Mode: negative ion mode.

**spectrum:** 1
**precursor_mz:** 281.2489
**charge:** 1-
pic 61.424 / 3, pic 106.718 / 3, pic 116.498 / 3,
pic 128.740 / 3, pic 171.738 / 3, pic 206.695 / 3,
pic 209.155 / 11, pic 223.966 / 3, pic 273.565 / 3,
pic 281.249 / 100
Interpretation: Composition C18H33O2-; not identified further. This scan alone may not settle the call. Retention time: 2.3 min. CE 77.

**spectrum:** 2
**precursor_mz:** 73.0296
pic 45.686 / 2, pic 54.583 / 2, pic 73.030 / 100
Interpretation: Composition C3H5O2-; not identified further. This scan alone may not settle the call. Retention time: 2.3 min. CE 77.

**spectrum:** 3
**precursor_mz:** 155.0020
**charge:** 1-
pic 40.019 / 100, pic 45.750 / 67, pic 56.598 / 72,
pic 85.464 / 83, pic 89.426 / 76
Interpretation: Best ion formula, uncertain: C3H7O5S-. This scan alone may not settle the call. Some main peaks are unassigned, so the spectrum may be mixed. Retention time: 2.3 min. CE 77.

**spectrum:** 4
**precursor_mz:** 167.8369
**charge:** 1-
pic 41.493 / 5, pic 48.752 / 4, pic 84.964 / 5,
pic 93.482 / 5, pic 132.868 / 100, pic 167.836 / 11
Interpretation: Reads as inorganic or metal-containing ion. This scan alone may not settle the call. Retention time: 2.3 min. CE 77.

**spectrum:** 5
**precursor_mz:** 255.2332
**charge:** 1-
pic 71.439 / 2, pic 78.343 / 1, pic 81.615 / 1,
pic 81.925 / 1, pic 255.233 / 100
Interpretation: Composition C16H31O2-; not identified further. This scan alone may not settle the call. Retention time: 2.4 min. CE 77.

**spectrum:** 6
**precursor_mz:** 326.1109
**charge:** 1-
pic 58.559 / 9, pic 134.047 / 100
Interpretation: Tentatively Adenosine, Nc1ncnc2c1ncn2C1OC(CO)C(O)C1O (C10H13N5O4, [M+CH3COO]-). Likely class: Purine nucleosides. This scan alone may not settle the call. Retention time: 2.4 min. CE 77.
Assigned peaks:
- 134.047: C5H4N5- loss of C7H12O6
Chance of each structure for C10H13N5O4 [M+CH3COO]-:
- Adenosine, Nc1ncnc2c1ncn2C1OC(CO)C(O)C1O, p=67%
- not listed, p=33%

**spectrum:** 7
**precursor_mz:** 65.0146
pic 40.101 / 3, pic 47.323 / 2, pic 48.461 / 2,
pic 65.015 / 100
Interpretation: Composition C3HN2-; not identified further. This scan alone may not settle the call. Retention time: 2.4 min. CE 77.

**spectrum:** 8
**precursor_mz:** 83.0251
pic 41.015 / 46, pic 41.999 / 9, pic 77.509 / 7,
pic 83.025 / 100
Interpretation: Likely formula C3H4N2O ([M-H]-, ion C3H3N2O-). Retention time: 2.4 min. CE 77.
Assigned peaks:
- 41.999: CNO- loss of C2H3N
- 83.025: C3H3N2O- precursor
Chance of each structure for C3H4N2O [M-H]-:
- N-cyanoacetamide, CC(=O)NC#N, p=35%
- not listed, p=65%

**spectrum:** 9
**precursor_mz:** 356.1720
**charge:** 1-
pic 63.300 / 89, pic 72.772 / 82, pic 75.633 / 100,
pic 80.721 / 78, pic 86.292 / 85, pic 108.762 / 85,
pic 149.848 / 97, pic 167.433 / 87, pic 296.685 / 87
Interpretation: Best ion formula, uncertain: C17H26NO7-. This scan alone may not settle the call. Some main peaks are unassigned, so the spectrum may be mixed. Retention time: 2.4 min. CE 77.

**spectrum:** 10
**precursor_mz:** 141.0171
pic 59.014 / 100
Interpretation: Best ion formula, uncertain: C4H6NaO4-. Another ion of the same compound would help confirm this. Retention time: 2.4 min. CE 77.
Assigned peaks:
- 59.014: C2H3O2- loss of C2H3NaO2

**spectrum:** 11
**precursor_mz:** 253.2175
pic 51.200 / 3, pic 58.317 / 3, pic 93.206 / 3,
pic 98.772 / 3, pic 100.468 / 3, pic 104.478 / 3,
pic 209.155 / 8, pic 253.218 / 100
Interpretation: Composition C16H29O2-; not identified further. This scan alone may not settle the call. Retention time: 2.4 min. CE 77.

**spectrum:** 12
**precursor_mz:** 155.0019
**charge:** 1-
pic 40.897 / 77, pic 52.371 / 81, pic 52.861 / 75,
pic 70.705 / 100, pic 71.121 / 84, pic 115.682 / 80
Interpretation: Best ion formula, uncertain: C3H7O5S-. This scan alone may not settle the call. Some main peaks are unassigned, so the spectrum may be mixed. Retention time: 2.4 min. CE 77.

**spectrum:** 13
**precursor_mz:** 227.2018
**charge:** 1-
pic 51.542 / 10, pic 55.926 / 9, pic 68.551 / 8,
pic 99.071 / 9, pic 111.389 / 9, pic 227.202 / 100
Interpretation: Composition C14H27O2-; not identified further. This scan alone may not settle the call. Retention time: 2.4 min. CE 77.

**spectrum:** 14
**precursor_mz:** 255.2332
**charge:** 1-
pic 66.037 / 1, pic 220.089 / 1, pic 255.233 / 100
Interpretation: Composition C16H31O2-; not identified further. This scan alone may not settle the call. Retention time: 2.4 min. CE 77.

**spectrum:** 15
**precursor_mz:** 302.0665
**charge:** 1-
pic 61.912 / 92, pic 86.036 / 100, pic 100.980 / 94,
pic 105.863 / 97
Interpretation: [M+Cl]- of C10H13N5O4; a weak lead is Adenosine, Nc1ncnc2c1ncn2C1OC(CO)C(O)C1O or something close to it. Retention time: 2.4 min. CE 77.
Assigned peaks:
- 100.980: C4H2ClO-
Chance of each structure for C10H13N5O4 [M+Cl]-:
- Adenosine, Nc1ncnc2c1ncn2C1OC(CO)C(O)C1O, p=41%
- not listed, p=59%

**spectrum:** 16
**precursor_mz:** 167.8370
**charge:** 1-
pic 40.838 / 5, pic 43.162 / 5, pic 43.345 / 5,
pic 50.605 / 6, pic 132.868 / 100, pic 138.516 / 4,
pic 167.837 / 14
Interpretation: Reads as inorganic or metal-containing ion. This scan alone may not settle the call. Retention time: 2.4 min. CE 77.

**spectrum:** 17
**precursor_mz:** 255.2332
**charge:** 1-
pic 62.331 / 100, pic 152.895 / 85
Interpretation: Best ion formula, uncertain: C16H31O2-. This scan alone may not settle the call. Some main peaks are unassigned, so the spectrum may be mixed. Retention time: 2.4 min. CE 77.

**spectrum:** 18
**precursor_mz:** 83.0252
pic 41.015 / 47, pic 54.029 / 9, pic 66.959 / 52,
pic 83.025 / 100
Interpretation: Composition C3H3N2O-; not identified further. The spectrum may be mixed. Retention time: 2.4 min. CE 77.

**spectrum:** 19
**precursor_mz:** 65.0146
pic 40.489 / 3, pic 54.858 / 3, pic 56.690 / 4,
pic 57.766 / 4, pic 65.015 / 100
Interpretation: Composition C3HN2-; not identified further. This scan alone may not settle the call. Retention time: 2.4 min. CE 77.

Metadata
Source: Escherichia coli
Instrument: Thermo Orbitrap Exploris 240
Preparation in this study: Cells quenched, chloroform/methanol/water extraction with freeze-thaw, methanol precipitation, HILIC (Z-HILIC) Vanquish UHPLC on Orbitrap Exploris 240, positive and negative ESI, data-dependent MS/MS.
This injection: strain: clinical isolate; treatment: untreated growth control; material: bacterial cell pellet; time: 0 h
Project: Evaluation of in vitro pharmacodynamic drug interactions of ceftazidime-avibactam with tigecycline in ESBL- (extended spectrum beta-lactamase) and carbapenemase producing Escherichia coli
